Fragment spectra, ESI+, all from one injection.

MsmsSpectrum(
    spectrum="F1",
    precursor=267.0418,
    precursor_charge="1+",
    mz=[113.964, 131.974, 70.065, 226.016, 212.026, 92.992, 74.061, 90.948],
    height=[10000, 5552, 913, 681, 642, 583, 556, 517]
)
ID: Reads as inorganic or metal-containing ion. Eluted at 1.0 min.

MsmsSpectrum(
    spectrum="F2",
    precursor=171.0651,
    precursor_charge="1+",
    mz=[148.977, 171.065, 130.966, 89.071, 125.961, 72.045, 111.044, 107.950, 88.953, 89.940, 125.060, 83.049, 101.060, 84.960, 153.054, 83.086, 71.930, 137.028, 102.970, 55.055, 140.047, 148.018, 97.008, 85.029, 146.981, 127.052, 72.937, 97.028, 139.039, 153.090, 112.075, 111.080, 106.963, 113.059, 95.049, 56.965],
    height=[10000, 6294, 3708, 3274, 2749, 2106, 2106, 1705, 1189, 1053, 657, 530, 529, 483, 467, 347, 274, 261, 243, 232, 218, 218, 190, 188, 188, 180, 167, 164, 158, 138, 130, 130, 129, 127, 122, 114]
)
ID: Tentative composition C8H11O4+. Much of the strong signal is not assigned to this ion. Eluted at 1.0 min.

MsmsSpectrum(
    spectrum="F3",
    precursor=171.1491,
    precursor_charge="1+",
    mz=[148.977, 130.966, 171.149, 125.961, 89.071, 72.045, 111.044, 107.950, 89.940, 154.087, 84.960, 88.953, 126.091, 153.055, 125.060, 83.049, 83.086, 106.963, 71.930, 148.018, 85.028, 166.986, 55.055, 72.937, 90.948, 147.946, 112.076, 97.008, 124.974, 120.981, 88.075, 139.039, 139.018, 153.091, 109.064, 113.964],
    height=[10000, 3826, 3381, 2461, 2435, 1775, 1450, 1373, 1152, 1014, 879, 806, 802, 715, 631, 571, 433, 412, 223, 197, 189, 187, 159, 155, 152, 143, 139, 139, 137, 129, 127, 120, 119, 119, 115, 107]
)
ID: Tentative composition C9H19N2O+. Much of the strong signal is not assigned to this ion. Eluted at 1.0 min.

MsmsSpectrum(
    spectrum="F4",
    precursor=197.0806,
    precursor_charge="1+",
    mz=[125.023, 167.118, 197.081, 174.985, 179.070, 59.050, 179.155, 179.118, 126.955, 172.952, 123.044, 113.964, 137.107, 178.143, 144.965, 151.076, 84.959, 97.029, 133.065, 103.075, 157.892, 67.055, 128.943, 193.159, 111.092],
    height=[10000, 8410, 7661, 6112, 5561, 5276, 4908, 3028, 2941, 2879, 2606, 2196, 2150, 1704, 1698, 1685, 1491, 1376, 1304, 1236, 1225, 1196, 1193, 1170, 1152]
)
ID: Tentative composition C10H13O4+. Eluted at 1.0 min.

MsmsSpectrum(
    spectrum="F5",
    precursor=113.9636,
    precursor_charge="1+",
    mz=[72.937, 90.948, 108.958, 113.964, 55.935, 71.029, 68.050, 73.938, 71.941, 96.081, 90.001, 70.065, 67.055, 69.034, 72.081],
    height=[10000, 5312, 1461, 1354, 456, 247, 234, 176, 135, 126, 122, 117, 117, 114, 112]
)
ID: Likely iron adduct ion: FeC2H4NO+. Eluted at 1.1 min.

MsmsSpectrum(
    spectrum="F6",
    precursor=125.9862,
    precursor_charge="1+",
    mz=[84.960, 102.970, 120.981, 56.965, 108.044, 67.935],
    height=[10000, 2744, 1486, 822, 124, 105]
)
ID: Likely calcium adduct ion: CaC3H4NO2+. Eluted at 1.1 min.

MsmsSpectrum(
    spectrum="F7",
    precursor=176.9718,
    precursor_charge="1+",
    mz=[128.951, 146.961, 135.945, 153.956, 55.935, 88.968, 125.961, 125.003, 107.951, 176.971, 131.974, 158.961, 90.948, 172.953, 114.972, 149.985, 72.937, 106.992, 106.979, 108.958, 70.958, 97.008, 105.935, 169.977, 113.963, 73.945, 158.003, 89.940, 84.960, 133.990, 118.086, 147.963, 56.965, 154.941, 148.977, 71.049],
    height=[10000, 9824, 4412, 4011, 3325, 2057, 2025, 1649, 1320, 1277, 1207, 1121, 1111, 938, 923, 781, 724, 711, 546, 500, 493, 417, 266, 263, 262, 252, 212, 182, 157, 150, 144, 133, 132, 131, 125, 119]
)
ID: Reads as inorganic or metal-containing ion. Eluted at 1.1 min.

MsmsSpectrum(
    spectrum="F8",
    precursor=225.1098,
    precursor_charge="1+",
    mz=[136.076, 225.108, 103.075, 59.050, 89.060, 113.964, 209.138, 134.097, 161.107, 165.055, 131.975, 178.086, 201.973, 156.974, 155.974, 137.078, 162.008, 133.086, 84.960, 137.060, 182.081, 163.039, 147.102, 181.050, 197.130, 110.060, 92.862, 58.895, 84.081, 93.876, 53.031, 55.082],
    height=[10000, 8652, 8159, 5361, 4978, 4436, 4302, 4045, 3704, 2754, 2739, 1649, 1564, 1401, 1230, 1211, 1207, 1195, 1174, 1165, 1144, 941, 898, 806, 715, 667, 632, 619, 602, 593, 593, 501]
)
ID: Tentative composition C10H18NaO4+. The call may need more than this one scan. Much of the strong signal is not assigned to this ion. Eluted at 1.1 min.

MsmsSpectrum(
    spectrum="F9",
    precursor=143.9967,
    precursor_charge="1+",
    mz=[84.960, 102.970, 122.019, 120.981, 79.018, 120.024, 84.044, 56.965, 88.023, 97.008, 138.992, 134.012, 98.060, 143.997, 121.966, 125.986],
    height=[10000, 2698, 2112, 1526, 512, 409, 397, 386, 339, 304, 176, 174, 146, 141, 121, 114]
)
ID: Reads as inorganic or metal-containing ion. Eluted at 1.1 min.

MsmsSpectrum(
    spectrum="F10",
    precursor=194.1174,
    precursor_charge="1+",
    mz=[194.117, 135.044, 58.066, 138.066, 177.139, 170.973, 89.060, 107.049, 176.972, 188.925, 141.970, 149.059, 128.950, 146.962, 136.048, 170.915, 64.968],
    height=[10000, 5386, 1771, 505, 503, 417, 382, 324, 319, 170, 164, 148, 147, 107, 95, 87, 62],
    annotation=["precursor", "C8H7O2+ (loss of C3H9N)", "C3H8N+", "", "", "", "", "C7H7O+ (loss of C4H9NO)", "", "", "", "", "", "", "", "", ""]
)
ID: [M]+ of C11H16NO2; best candidate, uncertain: (4-carboxyphenyl)methyl-trimethylazanium, C[N+](C)(C)Cc1ccc(C(=O)O)cc1. Eluted at 1.1 min.
Possible structures for C11H16NO2 [M]+ (probability): (4-carboxyphenyl)methyl-trimethylazanium, C[N+](C)(C)Cc1ccc(C(=O)O)cc1, p=55% | (3-carboxyphenyl)methyl-trimethylazanium, C[N+](C)(C)Cc1cccc(C(=O)O)c1, p=6% | none of these, p=39%

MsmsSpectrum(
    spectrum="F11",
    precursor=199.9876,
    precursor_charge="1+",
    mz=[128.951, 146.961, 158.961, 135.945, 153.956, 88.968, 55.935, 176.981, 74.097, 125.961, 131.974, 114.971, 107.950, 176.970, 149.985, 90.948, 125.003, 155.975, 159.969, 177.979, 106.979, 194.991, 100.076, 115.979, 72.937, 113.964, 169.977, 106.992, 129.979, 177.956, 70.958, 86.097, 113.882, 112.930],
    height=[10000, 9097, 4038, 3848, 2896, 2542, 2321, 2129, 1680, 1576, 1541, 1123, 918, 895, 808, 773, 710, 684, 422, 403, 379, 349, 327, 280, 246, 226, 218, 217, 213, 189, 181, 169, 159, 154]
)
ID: Reads as inorganic or metal-containing ion. Eluted at 1.1 min.

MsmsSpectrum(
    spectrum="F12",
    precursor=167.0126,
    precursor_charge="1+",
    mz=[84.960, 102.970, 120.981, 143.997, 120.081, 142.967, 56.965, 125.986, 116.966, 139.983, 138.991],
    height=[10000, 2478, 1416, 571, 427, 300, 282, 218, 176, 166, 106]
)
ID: Reads as inorganic or metal-containing ion. Eluted at 1.1 min.

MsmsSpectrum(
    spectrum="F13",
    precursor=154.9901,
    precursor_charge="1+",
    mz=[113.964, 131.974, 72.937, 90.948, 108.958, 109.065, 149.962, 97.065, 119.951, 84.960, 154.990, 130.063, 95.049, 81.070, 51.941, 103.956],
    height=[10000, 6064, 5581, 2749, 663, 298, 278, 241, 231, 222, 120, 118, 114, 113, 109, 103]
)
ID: Reads as inorganic or metal-containing ion. Eluted at 1.1 min.

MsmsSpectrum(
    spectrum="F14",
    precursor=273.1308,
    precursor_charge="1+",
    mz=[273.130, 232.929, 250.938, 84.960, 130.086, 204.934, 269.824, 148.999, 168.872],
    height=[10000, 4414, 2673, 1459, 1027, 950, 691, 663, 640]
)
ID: Reads as inorganic or metal-containing ion. Eluted at 1.1 min.

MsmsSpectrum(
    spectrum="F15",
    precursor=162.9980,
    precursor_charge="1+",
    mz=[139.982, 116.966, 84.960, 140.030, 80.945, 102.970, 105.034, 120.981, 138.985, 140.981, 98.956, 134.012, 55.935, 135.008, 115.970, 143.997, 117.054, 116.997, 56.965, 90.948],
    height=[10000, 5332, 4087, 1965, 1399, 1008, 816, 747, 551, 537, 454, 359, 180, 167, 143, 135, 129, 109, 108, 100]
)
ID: Reads as inorganic or metal-containing ion. A better scan would help confirm this. Eluted at 1.2 min.

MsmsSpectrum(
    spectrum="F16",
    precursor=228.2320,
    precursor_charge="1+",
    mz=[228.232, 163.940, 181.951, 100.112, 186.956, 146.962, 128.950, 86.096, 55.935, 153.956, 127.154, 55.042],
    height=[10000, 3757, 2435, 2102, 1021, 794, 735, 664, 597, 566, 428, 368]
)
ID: Reads as inorganic or metal-containing ion. Eluted at 1.2 min.

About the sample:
Sample origin: Homo sapiens
Acquired on: Q Exactive
Sample: time: 12:00 h; material: saliva; extract: 80% methanol
Dataset: SEED - Saliva Dataset
